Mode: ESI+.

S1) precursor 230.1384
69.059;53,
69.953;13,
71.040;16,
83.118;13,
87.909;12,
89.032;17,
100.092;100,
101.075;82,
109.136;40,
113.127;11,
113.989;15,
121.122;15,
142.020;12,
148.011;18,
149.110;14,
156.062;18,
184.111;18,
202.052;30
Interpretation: Unassigned. Observed at 58.8 min.

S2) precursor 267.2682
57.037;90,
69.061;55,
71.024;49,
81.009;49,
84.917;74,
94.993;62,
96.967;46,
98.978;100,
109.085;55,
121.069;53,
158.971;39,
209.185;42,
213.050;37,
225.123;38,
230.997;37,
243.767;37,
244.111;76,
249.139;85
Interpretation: Best ion formula, uncertain: C18H35O+. Some main peaks are unassigned, so the spectrum may be mixed. Observed at 58.8 min.

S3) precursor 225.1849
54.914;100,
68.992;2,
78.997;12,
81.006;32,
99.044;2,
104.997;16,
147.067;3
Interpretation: Ion formula C14H25O2+; adduct and structure open. A better scan would help confirm this. Some main peaks are unassigned, so the spectrum may be mixed. Observed at 58.8 min.

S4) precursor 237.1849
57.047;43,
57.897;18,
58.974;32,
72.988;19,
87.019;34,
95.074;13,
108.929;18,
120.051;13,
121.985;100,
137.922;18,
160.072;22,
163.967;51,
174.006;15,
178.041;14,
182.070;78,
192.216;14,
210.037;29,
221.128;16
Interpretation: Best ion formula, uncertain: C15H25O2+. Some main peaks are unassigned, so the spectrum may be mixed. Observed at 58.8 min.

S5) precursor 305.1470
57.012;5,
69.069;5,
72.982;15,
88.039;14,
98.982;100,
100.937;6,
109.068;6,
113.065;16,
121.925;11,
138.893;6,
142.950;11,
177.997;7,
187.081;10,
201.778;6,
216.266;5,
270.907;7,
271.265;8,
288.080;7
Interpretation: Best ion formula, uncertain: C14H22N2NaO4+. A better scan would help confirm this. Some main peaks are unassigned, so the spectrum may be mixed. Observed at 58.8 min.

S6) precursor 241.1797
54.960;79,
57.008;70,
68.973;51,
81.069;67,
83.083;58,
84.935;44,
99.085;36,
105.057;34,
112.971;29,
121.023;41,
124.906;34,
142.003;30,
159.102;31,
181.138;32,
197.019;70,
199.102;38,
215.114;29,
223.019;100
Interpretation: Best ion formula, uncertain: C14H25O3+. Some main peaks are unassigned, so the spectrum may be mixed. Observed at 58.8 min.

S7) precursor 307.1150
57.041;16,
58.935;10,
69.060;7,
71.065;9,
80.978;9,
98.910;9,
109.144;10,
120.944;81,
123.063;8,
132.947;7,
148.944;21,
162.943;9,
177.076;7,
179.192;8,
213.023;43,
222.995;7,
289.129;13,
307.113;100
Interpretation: Best ion formula, uncertain: C14H20NaO6+. This ion alone may not settle the call. Some main peaks are unassigned, so the spectrum may be mixed. Observed at 58.8 min.

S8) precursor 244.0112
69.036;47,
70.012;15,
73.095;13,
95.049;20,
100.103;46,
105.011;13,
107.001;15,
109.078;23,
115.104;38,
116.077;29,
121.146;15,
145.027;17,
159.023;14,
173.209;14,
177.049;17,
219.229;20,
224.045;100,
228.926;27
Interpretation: Unassigned. Observed at 58.8 min.

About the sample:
Source: Homo sapiens
Acquired on: Orbitrap Eclipse
Method: MS/MS in quadrupole linear ion trap
Material: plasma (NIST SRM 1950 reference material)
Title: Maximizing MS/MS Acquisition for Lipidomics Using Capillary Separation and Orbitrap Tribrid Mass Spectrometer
Keywords: lipidomics, nanoLC, tribrid instrument
Accession: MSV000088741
